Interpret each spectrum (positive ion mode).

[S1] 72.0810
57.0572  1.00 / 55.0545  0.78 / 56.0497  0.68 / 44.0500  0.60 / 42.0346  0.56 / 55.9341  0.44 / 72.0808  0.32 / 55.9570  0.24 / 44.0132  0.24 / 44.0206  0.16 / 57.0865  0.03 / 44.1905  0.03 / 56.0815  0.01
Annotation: Ion C4H10N+, likely [M+H]+ of C4H9N; structure open. (p = 0.95).
Fragment ions: 42.0346: C2H4N+ (C2H6 lost) | 44.0500: C2H6N+ (C2H4 lost) | 55.0545: C4H7+ (NH3 lost) | 56.0497: C3H6N+ (CH4 lost) | 72.0808: C4H10N+ (precursor)

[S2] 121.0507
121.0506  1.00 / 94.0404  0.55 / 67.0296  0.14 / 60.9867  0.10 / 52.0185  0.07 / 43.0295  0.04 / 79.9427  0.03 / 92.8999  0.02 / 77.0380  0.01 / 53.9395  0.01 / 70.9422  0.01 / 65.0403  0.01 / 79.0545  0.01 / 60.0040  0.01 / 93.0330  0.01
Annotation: Likely Purine, c1ncc2nc[nH]c2n1 (C5H4N4, [M+H]+). (p = 0.80).
Candidates for C5H4N4 [M+H]+, with the chance of each: Purine, c1ncc2nc[nH]c2n1 (0.80) | 4-aminopyrimidine-5-carbonitrile, N#Cc1cncnc1N (0.04) | 1H-pyrrolo[2,3-d]imidazol-5-imine, N=C1C=c2[nH]cnc2=N1 (0.03) | something else (0.13)
Fragment ions: 52.0185: C3H2N+ (C2H3N3 lost) | 67.0296: C3H3N2+ (C2H2N2 lost) | 94.0404: C4H4N3+ (HCN lost) | 121.0506: C5H5N4+ (precursor)

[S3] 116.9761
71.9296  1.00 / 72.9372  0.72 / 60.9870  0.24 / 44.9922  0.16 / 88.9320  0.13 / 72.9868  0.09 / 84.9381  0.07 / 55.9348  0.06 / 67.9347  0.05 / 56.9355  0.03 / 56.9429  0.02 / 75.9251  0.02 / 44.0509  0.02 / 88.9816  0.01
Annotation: Likely inorganic or metal-containing ion. (p = 0.80).

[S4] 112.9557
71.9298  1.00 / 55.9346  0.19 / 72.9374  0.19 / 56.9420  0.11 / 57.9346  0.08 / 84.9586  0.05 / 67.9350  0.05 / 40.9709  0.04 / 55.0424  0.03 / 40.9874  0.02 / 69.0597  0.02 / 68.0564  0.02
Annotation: Likely inorganic or metal-containing ion. (p = 0.80).

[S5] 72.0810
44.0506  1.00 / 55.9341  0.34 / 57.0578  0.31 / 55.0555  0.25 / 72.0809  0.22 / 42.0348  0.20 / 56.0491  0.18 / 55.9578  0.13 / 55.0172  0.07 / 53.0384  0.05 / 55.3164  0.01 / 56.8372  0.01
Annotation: Best ion formula, uncertain: C4H10N+. (p = 0.64).
Fragment ions: 42.0348: C2H4N+ (C2H6 lost) | 44.0506: C2H6N+ (C2H4 lost) | 55.0555: C4H7+ (NH3 lost) | 56.0491: C3H6N+ (CH4 lost) | 72.0809: C4H10N+ (precursor)

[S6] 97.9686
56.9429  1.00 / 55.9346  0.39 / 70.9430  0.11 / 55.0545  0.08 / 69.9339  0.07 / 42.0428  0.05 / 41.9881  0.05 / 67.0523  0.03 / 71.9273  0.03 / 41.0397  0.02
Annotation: Likely inorganic or metal-containing ion. (p = 0.80).

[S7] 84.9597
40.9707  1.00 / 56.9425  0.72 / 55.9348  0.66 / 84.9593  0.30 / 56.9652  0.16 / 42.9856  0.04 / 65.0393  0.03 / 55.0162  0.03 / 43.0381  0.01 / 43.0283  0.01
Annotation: Likely inorganic or metal-containing ion. (p = 0.80).

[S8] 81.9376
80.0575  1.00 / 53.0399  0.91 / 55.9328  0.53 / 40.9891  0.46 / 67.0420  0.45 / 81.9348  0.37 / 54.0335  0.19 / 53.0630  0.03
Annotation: No confident match or formula.

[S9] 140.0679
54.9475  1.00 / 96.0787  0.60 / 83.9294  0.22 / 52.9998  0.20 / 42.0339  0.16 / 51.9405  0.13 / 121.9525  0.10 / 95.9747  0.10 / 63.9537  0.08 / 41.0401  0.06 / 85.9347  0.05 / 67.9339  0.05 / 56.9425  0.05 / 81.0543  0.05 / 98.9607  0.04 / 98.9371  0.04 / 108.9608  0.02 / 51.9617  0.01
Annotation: Best ion formula, uncertain: C5H11NNaO2+. The call may need more than this one scan. Much of the strong signal is not assigned to this ion.

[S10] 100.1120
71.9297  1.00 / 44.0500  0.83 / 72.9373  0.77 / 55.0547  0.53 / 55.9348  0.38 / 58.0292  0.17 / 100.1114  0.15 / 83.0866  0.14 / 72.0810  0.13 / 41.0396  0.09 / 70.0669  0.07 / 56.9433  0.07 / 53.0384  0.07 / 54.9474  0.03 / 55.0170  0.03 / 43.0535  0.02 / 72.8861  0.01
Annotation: Ion C6H14N+, likely [M+H]+ of C6H13N; structure open. Much of the strong signal is not assigned to this ion.

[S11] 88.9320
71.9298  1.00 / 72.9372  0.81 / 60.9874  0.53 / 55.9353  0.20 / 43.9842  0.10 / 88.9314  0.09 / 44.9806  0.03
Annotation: Likely inorganic or metal-containing ion. (p = 0.80).

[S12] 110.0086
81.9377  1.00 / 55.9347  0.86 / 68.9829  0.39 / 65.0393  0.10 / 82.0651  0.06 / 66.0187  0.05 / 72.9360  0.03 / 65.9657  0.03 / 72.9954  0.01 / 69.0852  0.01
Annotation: Likely inorganic or metal-containing ion. (p = 0.80).

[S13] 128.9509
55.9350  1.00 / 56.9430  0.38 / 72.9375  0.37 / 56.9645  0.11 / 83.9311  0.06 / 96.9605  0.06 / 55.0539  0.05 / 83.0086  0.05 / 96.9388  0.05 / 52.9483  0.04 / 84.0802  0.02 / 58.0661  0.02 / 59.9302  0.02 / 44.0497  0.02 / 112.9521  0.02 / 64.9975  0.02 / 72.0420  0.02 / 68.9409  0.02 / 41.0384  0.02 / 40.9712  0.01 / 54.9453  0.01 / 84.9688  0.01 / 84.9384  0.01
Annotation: Likely inorganic or metal-containing ion. (p = 0.80).

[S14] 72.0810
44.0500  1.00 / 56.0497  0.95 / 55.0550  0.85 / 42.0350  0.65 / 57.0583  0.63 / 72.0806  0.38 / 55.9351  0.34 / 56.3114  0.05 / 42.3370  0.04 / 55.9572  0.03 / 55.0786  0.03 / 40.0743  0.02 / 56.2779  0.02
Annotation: Best ion formula, uncertain: C4H10N+. (p = 0.64).
Fragment ions: 42.0350: C2H4N+ (C2H6 lost) | 44.0500: C2H6N+ (C2H4 lost) | 55.0550: C4H7+ (NH3 lost) | 56.0497: C3H6N+ (CH4 lost) | 72.0806: C4H10N+ (precursor)

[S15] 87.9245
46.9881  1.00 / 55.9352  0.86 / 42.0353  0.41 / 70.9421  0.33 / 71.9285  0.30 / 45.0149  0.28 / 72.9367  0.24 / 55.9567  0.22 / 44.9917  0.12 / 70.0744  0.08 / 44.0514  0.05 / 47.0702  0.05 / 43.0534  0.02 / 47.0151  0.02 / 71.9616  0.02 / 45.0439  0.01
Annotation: Likely inorganic or metal-containing ion. (p = 0.80).

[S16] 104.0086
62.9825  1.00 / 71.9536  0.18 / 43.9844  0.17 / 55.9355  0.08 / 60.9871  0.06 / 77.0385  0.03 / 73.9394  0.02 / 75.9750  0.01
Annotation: Likely inorganic or metal-containing ion. (p = 0.80).

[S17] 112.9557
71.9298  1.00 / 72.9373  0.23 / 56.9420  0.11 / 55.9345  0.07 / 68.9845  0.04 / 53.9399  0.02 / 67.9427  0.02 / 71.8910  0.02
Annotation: Likely inorganic or metal-containing ion. (p = 0.80).

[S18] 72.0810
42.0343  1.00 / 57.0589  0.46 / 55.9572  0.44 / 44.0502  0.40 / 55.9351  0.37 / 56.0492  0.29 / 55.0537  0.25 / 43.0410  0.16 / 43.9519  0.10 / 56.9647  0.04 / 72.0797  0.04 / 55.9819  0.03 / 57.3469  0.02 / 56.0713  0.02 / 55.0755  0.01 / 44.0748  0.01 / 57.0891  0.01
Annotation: Best ion formula, uncertain: C4H10N+. (p = 0.64).
Fragment ions: 42.0343: C2H4N+ (C2H6 lost) | 44.0502: C2H6N+ (C2H4 lost) | 55.0537: C4H7+ (NH3 lost) | 56.0492: C3H6N+ (CH4 lost) | 72.0797: C4H10N+ (precursor)

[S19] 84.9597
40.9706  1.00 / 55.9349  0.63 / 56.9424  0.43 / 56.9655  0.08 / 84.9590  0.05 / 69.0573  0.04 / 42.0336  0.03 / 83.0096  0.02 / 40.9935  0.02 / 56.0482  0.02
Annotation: Likely inorganic or metal-containing ion. (p = 0.80).

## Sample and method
Organism or sample type: Homo sapiens
Instrument: 6545 Q-TOF LC/MS
Dataset: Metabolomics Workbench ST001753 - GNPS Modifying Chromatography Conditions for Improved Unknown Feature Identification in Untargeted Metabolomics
Tags: GNPS
